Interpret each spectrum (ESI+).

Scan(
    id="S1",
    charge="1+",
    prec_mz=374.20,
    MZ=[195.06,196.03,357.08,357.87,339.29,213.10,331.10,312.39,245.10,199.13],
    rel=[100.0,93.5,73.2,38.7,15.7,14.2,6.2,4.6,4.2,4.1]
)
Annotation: Best ion formula, uncertain: C14H32NO10+. This spectrum alone may not be enough to confirm it. Observed at 1700 s. CE 35.

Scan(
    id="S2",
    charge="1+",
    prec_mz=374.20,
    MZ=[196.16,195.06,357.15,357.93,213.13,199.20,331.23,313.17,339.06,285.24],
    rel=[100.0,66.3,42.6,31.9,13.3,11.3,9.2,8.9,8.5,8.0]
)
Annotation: Best ion formula, uncertain: C14H32NO10+. This spectrum alone may not be enough to confirm it. Observed at 1701 s. CE 35.

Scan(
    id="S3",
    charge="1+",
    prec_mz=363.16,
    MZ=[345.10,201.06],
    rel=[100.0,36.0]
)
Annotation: Best ion formula, uncertain: C16H27O9+. This spectrum alone may not be enough to confirm it. Observed at 1707 s. CE 35.

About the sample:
Listed for the study as a whole: Petroselinum crispum, blank sample
Mass spectrometer: LTQ-FT (Thermo Fisher Scientific)
Run details: tissue: shoot; treatment: greenhouse grown, 15N labeled; cultivar: Paramount; organism: Petroselinum crispum
Study: LC-MS analysis of parsley
